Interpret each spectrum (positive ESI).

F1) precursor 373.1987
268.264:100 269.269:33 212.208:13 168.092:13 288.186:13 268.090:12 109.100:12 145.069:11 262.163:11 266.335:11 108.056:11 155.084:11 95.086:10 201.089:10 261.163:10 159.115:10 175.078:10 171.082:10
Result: Ion formula probably C20H30NaO5+. Some main peaks are unassigned, so the spectrum may be mixed. It comes off at 5.7 min.

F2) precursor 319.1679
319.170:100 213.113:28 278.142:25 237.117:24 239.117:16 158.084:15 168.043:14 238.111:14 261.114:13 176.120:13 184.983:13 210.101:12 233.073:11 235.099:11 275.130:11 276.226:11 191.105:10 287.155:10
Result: Formula candidates: C14H27N2O4S+ 0.16. It comes off at 12.2 min.

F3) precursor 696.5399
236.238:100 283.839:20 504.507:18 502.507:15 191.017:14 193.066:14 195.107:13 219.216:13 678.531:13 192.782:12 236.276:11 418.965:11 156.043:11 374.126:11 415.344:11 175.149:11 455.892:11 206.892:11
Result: The ion is C40H74NO8+. It comes off at 10.0 min.

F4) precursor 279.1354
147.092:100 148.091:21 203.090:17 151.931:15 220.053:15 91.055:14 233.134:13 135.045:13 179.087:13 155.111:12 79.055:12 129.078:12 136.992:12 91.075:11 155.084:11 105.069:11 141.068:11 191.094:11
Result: Ion formula probably C14H19N2O4+. Estimated probability 0.55. It comes off at 2.7 min.
Assigned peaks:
- 147.092 = C9H11N2+
- 135.045 = C8H7O2+
- 105.069 = C8H9+
- 91.075 = C4H11O2+
- 91.055 = C7H7+
- 79.055 = C6H7+
Possible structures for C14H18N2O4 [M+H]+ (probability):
- alpha-ribazole, Cc1cc2ncn(C3OC(CO)C(O)C3O)c2cc1C, p=49%
- none of these, p=51%

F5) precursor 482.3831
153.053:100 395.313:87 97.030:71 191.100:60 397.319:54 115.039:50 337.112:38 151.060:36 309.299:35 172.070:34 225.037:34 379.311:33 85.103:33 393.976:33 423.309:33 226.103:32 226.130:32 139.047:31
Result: Losses from the precursor: C3H9N to 423.309. By mass alone: 115.039 C5H7O3+. It comes off at 7.0 min.

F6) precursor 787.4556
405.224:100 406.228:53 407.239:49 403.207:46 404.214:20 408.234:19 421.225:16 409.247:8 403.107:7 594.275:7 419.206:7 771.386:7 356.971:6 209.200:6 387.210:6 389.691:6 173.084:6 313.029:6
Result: Ion formula probably C42H68NaO12+. A better scan would help confirm this. Estimated probability 0.69. It comes off at 4.8 min.
Assigned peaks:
- 421.225 = C23H33O7+

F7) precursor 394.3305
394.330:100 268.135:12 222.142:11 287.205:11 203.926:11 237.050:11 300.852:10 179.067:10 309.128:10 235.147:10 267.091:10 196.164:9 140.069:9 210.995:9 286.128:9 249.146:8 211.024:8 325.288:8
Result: Ion formula probably C22H45NNaO3+. Another ion of the same compound would help confirm this. It comes off at 7.8 min.

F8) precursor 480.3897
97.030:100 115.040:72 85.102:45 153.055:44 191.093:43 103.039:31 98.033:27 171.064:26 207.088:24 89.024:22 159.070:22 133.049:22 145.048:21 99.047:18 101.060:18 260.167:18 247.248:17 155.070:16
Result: C25H54NO7+; most likely C25H50O7 as [M+NH4]+. No structure assigned. Estimated probability 0.75. It comes off at 7.0 min.
Assigned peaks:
- 191.093 = C8H15O5+
- 171.064 = C8H11O4+
- 155.070 = C8H11O3+
- 153.055 = C8H9O3+
- 145.048 = C6H9O4+
- 133.049 = C5H9O4+
- 115.040 = C5H7O3+
- 103.039 = C4H7O3+
- 101.060 = C5H9O2+
- 97.030 = C5H5O2+
- 89.024 = C3H5O3+
- 85.102 = C6H13+
Possible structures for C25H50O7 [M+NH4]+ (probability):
- sacrotride A, CCCCCCC(C)CCCCCCCCCOCC(O)COC1C(O)C(O)C(O)C1O, p=38%
- CCCCCCCCCCCCCCCC(O)C(C)COC1OC(CO)C(O)C(O)C1O, p=7%
- 2-(hydroxymethyl)-6-(3-methoxyoctadecoxy)oxane-3,4,5-triol, CCCCCCCCCCCCCCCC(CCOC1OC(CO)C(O)C(O)C1O)OC, p=4%
- CC(C)CCCCCCCCCCCCCCOCC(O)COC1C(O)C(O)C(O)C1O, p=3%
- none of these, p=48%

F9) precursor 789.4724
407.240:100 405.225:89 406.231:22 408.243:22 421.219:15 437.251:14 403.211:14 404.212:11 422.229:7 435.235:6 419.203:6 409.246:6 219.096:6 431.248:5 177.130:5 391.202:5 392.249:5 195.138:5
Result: Ion formula probably C42H70NaO12+. Estimated probability 0.81. It comes off at 4.9 min.
Assigned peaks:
- 431.248 = C18H39O11+
- 195.138 = C12H19O2+

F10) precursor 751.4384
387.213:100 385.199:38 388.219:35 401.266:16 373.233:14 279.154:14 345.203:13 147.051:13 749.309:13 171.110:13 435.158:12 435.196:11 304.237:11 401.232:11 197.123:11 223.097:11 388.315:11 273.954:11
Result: Ion formula probably C42H64NaO10+. Estimated probability 0.60. It comes off at 6.6 min.
Assigned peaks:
- 435.196 = C21H32NaO8+
- 373.233 = C21H34NaO4+
- 223.097 = C12H15O4+

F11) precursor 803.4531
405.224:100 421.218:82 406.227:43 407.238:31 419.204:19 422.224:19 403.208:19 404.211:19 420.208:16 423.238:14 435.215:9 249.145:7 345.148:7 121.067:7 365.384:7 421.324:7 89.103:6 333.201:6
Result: C42H68NaO13+; most likely C42H68O13 as [M+Na]+. No structure assigned. Estimated probability 0.82. It comes off at 4.8 min.
Assigned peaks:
- 333.201 = C18H30NaO4+
- 249.145 = C13H22NaO3+

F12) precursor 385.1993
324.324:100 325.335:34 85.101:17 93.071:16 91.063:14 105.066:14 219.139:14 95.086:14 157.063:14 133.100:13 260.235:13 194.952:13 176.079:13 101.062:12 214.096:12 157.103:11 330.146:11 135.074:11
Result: Ion formula probably C21H30NaO5+. Some main peaks are unassigned, so the spectrum may be mixed. It comes off at 6.5 min.

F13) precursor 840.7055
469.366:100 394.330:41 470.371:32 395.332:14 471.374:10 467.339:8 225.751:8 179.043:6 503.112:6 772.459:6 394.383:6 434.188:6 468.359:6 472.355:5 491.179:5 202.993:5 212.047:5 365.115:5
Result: Ion formula probably C53H94NO6+. Estimated probability 0.61. It comes off at 7.8 min.
Assigned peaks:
- 469.366 = C31H49O3+
- 467.339 = C27H47O6+
- 394.330 = C24H44NO3+

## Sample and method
Species: Porites
Mass spectrometer: maXis
Study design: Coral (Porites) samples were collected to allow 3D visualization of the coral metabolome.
Material: coral tissue
Study: 3D Coral Metabolomics
Tags: coral
Accession: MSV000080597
